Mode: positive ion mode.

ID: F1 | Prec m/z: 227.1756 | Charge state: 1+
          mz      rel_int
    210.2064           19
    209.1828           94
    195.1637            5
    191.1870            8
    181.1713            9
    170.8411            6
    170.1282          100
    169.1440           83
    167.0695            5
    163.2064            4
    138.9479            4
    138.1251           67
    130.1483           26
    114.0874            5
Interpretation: Tentative composition C12H23N2O2+. A better scan would help confirm this. Some main peaks are unassigned, so the spectrum may be mixed. Observed at 227 s.

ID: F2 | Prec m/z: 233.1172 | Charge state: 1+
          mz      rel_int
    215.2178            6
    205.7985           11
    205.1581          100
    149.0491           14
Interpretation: The ion is C14H17O3+. A better scan would help confirm this. Some main peaks are unassigned, so the spectrum may be mixed. Observed at 242 s.

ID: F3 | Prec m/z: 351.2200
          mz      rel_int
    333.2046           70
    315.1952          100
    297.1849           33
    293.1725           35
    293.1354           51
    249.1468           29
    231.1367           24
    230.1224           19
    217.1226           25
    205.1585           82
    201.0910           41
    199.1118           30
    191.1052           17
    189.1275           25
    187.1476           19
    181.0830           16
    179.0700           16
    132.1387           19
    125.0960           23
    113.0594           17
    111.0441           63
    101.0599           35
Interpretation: Low-mass fragments fit 132.1387 C7H18NO+. Observed at 247 s.

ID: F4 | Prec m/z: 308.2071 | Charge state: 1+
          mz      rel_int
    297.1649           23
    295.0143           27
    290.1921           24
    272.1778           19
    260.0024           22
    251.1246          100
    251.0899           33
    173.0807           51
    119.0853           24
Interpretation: Tentative composition C14H30NO6+. This ion alone may not settle the call. Observed at 248 s.

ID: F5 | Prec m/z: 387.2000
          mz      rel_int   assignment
    387.2001          100  precursor
    313.1617           11 C14H26NaO6+ (C3H6O2 lost)
    274.1641            1
    255.1572            1 C12H24NaO4+ (C5H8O4 lost)
    255.1200           19 C11H20NaO5+ (C6H12O3 lost)
    253.1408            3 C12H22NaO4+ (C5H10O4 lost)
    239.1254            1 C11H20NaO4+ (C6H12O4 lost)
    197.0779            2 C8H14NaO4+ (C9H18O4 lost)
    195.0988           14 C9H16NaO3+ (C8H16O5 lost)
    183.0626           13 C7H12NaO4+
    181.0834            9 C8H14NaO3+
    179.1037            1 C9H16NaO2+
    139.0727            1 C6H12NaO2+
    138.0652            2
    137.0572            2 C6H10NaO2+
    132.0478            1
    123.0415            4  C5H8NaO2+
Interpretation: C17H32NaO8+; most likely C17H32O8 as [M+Na]+. No structure assigned. Observed at 251 s.

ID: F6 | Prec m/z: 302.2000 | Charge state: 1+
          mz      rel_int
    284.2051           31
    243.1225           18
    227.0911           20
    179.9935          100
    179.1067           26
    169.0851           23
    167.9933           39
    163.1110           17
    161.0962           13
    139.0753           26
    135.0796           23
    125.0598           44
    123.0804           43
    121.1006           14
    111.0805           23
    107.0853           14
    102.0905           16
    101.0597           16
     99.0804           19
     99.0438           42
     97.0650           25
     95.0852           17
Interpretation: Low-mass fragments fit 107.0853 C8H11+, 95.0852 C7H11+. Observed at 255 s.

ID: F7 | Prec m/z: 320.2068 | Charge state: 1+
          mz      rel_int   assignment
    302.2185           87
    284.2100           18
    266.0451           10
    223.8641           10
    180.0453            8
    173.1979            9
    170.1181           24 C9H16NO2+ (C6H14O4 lost)
    160.0967           13 C7H14NO3+ (C8H16O3 lost)
    157.0854           12 C8H13O3+ (C7H17NO3 lost)
    150.0989           10
    139.0748           15 C8H11O2+ (C7H19NO4 lost)
    127.0753           34 C7H11O2+ (C8H19NO4 lost)
    115.0751           14   C6H11O2+
    113.0597          100    C6H9O2+
    101.0596           24    C5H9O2+
    100.1118           15
     99.0800           12    C6H11O+
     98.0962           16
     97.0647           20     C6H9O+
     95.0853           17     C7H11+
     91.0156           10
Interpretation: Tentative composition C15H30NO6+. A better scan would help confirm this. Observed at 258 s.

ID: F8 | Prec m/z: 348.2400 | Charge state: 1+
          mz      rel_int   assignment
    330.2038           60
    243.1193           13
    230.1397           13 C11H20NO4+ (C6H14O2 lost)
    217.1043           14
    202.1577            9 C14H20N+ (C3H14O6 lost)
    167.1059           41 C10H15O2+ (C7H19NO4 lost)
    157.0863           12 C8H13O3+ (C9H21NO3 lost)
    141.0900           10   C8H13O2+
    139.1119           18    C9H15O+
    127.0753           34   C7H11O2+
    123.0803           26    C8H11O+
    122.0685            9
    121.1004           17     C9H13+
    121.0645           12     C8H9O+
    113.0596          100    C6H9O2+
    111.0805           26    C7H11O+
    101.0598           18    C5H9O2+
    100.1118           12    C6H14N+
     99.0803           24    C6H11O+
     99.0443           31    C5H7O2+
     98.0959           13    C6H12N+
     97.0652           26     C6H9O+
Interpretation: Tentative composition C17H34NO6+. A better scan would help confirm this. Observed at 261 s.

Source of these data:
Sample origin: Mus musculus; MERS coronavirus
Mass spectrometer: LTQ Orbitrap Velos
Study design: Lipidomics of lungs from hDPP4 transgenic mice infected with mouse-adapted icMERS-CoV at two doses, compared with mock-infected controls, sampled on days 2, 4 and 7. The study is part of a multi-omics compendium of host responses to viral infection.
Sample: dose: 5x10^6 pfu; treatment: icMERS-CoV MA1 infection, 5x10^6 pfu; method: lipidomics LC-MS/MS positive mode, LTQ Orbitrap Velos, HSS T3; time: day 4; strain: C57BL/6J-hDPP4; material: lung
Project: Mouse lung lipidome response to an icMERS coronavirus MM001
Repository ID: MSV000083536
